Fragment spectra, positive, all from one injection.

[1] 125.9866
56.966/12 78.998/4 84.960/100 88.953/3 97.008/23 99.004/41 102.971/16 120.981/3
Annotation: Likely inorganic or metal-containing ion. (p = 0.80). Observed at 3.5 min.

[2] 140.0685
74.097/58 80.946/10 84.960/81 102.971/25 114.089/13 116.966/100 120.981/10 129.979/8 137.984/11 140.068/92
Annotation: Composition C5H11NNaO2+; not identified further. Another ion of the same compound would help confirm this. Some main peaks are unassigned, so the spectrum may be mixed. Observed at 3.5 min.

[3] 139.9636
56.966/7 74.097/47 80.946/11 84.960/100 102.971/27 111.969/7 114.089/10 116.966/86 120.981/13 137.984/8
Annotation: Likely inorganic or metal-containing ion. (p = 0.80). Observed at 3.5 min.

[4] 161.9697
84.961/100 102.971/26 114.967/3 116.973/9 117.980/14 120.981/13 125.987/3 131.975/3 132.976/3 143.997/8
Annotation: Likely inorganic or metal-containing ion. (p = 0.80). Observed at 3.6 min.

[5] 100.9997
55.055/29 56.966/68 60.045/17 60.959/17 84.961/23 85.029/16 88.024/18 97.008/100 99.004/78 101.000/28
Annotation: No confident match or formula. Observed at 3.6 min.

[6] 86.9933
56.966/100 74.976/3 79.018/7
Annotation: Likely inorganic or metal-containing ion. (p = 0.80). Observed at 3.6 min.

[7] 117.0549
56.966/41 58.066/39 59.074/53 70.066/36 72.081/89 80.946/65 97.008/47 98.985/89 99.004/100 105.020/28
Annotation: Not annotated. Observed at 3.6 min.

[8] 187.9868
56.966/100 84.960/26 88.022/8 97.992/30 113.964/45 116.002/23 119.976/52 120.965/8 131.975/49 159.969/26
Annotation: Likely inorganic or metal-containing ion. (p = 0.80). Observed at 3.6 min.

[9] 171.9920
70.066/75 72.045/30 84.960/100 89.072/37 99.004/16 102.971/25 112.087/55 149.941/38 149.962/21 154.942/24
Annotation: Likely inorganic or metal-containing ion. (p = 0.80). Observed at 3.6 min.

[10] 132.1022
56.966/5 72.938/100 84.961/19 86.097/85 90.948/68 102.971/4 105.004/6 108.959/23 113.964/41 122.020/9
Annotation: Composition C6H14NO2+; not identified further. Some main peaks are unassigned, so the spectrum may be mixed. Observed at 3.6 min.

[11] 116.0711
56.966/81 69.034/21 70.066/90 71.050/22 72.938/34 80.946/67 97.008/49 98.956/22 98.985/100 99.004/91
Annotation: C5H10NO2+; most likely C5H9NO2 as [M+H]+. No structure assigned. Some main peaks are unassigned, so the spectrum may be mixed. Observed at 3.6 min.

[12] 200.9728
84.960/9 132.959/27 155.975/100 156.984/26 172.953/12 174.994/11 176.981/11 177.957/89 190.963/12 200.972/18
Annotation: Likely inorganic or metal-containing ion. (p = 0.80). Observed at 3.6 min.

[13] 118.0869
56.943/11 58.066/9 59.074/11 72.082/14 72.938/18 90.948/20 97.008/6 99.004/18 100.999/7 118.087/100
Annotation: Composition C5H12NO2+; not identified further. Observed at 3.7 min.

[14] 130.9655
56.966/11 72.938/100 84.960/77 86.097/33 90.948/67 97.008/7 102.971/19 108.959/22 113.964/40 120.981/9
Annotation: Likely inorganic or metal-containing ion. (p = 0.80). Observed at 3.7 min.

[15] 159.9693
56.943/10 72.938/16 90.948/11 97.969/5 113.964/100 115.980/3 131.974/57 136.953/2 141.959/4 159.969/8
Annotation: Likely inorganic or metal-containing ion. (p = 0.80). Observed at 4.2 min.

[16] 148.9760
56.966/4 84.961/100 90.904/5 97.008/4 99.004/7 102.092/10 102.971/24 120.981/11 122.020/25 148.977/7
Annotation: Likely inorganic or metal-containing ion. (p = 0.80). Observed at 4.2 min.

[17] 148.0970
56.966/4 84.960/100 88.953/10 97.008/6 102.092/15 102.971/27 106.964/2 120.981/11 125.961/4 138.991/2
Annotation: Best ion formula, uncertain: C6H14NO3+. Some main peaks are unassigned, so the spectrum may be mixed. Observed at 4.3 min.

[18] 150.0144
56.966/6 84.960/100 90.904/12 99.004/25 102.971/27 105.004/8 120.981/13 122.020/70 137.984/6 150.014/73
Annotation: Likely inorganic or metal-containing ion. (p = 0.80). Observed at 4.3 min.

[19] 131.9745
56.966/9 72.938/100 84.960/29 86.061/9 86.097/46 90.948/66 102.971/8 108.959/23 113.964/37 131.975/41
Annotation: Likely inorganic or metal-containing ion. (p = 0.80). Observed at 4.3 min.

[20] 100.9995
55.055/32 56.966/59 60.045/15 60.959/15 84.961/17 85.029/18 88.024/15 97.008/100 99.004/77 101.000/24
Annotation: Unassigned. Observed at 4.3 min.

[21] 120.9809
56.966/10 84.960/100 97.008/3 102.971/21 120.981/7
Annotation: Likely inorganic or metal-containing ion. (p = 0.80). Observed at 4.4 min.

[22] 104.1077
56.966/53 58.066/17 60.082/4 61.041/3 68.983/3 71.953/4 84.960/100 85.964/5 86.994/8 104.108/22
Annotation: Best ion formula, uncertain: C5H14NO+. Some main peaks are unassigned, so the spectrum may be mixed. Observed at 4.4 min.

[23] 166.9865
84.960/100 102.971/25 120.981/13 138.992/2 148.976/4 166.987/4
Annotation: Likely inorganic or metal-containing ion. (p = 0.80). Observed at 4.4 min.

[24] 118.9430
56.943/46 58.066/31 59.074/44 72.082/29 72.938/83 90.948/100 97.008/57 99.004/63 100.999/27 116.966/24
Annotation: Likely iron adduct ion: FeCH3O3+. (p = 0.97). Observed at 4.4 min.

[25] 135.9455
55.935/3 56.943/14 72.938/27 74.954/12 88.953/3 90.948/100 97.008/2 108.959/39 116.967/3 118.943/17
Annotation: Likely inorganic or metal-containing ion. (p = 0.80). Observed at 4.4 min.

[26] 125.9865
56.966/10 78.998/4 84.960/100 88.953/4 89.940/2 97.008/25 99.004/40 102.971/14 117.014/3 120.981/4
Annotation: Likely inorganic or metal-containing ion. (p = 0.80). Observed at 4.4 min.

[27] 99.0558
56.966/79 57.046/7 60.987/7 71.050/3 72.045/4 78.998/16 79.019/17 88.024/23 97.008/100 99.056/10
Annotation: Best ion formula, uncertain: C4H7N2O+. The call may need more than this one scan. Some main peaks are unassigned, so the spectrum may be mixed. Observed at 4.4 min.

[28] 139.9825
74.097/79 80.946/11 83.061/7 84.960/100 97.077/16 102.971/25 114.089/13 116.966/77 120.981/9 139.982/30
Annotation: Likely inorganic or metal-containing ion. (p = 0.80). Observed at 4.5 min.

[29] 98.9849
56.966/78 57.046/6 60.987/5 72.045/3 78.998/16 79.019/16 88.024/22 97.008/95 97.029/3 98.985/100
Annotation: Not annotated. Observed at 4.5 min.

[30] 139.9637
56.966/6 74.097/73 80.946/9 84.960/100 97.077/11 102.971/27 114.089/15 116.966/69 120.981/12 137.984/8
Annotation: Likely inorganic or metal-containing ion. (p = 0.80). Observed at 4.5 min.

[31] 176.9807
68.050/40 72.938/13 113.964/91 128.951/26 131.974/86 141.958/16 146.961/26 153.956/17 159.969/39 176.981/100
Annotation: Likely inorganic or metal-containing ion. (p = 0.80). Observed at 4.5 min.

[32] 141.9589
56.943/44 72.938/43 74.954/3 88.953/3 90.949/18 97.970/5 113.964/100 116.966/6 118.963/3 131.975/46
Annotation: Likely inorganic or metal-containing ion. (p = 0.80). Observed at 4.9 min.

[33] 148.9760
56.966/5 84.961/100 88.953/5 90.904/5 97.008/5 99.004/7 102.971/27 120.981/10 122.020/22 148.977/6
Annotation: Likely inorganic or metal-containing ion. (p = 0.80). Observed at 5.0 min.

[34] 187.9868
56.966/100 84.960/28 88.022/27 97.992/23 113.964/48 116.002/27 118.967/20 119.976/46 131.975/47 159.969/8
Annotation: Likely inorganic or metal-containing ion. (p = 0.80). Observed at 5.0 min.

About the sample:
Source: Equus caballus
Material: blood plasma
Health: equine metabolic syndrome (EMS treated group)
Method: dd-MS2 acquisition
Dataset: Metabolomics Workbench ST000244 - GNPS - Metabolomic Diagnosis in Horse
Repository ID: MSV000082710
